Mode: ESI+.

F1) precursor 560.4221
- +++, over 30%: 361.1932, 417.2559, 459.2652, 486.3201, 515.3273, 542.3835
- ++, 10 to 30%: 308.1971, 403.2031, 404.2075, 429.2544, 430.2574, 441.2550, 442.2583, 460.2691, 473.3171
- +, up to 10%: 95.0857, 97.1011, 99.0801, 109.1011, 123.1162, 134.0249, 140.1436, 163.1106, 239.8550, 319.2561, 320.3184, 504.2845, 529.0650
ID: Small ions: 140.1436 C9H18N+, 109.1011 C8H13+, 97.1011 C7H13+, 95.0857 C7H11+. No confident formula. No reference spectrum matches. Retention 2309 s.

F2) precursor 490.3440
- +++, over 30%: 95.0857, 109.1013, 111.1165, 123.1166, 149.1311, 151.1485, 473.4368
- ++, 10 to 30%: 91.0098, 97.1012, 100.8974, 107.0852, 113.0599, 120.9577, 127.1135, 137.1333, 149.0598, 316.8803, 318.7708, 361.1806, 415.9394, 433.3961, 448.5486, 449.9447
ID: Small ions: 151.1485 C11H19+, 137.1333 C10H17+, 123.1166 C9H15+, 111.1165 C8H15+, 109.1013 C8H13+, 107.0852 C8H11+, 97.1012 C7H13+, 95.0857 C7H11+. No confident formula. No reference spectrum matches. Retention 2318 s.

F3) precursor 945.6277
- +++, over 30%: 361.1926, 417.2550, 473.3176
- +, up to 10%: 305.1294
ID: Ion formula probably C58H91O6P2+. Class: Benzene and substituted derivatives. Confidence 0.65. Retention 2322 s.
Chance of each structure for C29H45O3P [2M+H]+: bis(2,4-ditert-butylphenyl) methyl phosphite, COP(Oc1ccc(C(C)(C)C)cc1C(C)(C)C)Oc1ccc(C(C)(C)C)cc1C(C)(C)C: 29% | CC(C)(C)c1ccc(OP(C)(=O)Oc2ccc(C(C)(C)C)cc2C(C)(C)C)c(C(C)(C)C)c1: 11% | other: 60%

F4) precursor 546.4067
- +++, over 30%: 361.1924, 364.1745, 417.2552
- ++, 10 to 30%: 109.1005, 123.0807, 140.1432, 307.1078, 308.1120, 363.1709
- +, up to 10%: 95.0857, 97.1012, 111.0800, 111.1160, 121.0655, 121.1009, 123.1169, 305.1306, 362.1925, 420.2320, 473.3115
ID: Small ions: 140.1432 C9H18N+, 123.1169 C9H15+, 121.1009 C9H13+, 95.0857 C7H11+. No confident formula. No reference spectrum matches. Retention 2324 s.

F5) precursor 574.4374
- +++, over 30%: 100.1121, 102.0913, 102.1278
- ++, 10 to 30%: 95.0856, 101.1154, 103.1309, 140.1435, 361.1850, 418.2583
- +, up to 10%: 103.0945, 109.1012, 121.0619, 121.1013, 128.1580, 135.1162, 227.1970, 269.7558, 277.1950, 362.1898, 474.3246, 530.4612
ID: Small ions: 140.1435 C9H18N+, 135.1162 C10H15+, 121.1013 C9H13+, 109.1012 C8H13+, 102.1278 C6H16N+, 100.1121 C6H14N+, 95.0856 C7H11+. No confident formula. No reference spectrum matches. Retention 2324 s.

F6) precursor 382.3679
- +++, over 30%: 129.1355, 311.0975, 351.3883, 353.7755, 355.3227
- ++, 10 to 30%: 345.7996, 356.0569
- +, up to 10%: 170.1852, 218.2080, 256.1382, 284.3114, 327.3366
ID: The ion is C24H48NO2+. A better scan would help confirm this. Much of the strong signal is not assigned to this ion. Retention 2341 s.

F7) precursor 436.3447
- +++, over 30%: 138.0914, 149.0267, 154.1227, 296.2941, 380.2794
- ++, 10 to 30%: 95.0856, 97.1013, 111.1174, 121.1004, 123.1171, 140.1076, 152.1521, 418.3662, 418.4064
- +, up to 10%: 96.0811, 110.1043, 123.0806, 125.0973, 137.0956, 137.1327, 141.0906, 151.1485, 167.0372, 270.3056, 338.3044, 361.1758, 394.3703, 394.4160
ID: Small ions: 151.1485 C11H19+, 140.1076 C8H14NO+, 137.1327 C10H17+, 123.1171 C9H15+, 111.1174 C8H15+, 97.1013 C7H13+, 96.0811 C6H10N+, 95.0856 C7H11+. No confident formula. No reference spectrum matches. Retention 2343 s.

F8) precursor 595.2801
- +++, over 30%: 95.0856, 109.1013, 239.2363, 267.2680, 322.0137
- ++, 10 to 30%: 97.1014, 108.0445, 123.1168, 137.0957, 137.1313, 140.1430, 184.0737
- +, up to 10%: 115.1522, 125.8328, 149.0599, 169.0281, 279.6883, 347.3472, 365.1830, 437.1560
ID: Small ions: 140.1430 C9H18N+, 123.1168 C9H15+, 109.1013 C8H13+, 97.1014 C7H13+, 95.0856 C7H11+. No confident formula. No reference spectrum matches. Retention 2346 s.

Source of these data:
Source: Homo sapiens
Instrument: LTQ Orbitrap Velos
Run details: material: primary human airway epithelial cells; treatment: icMERS-CoV infection; time: 48 h; method: lipidomics LC-MS/MS positive mode, HSS T3 column, LTQ Orbitrap Velos
Data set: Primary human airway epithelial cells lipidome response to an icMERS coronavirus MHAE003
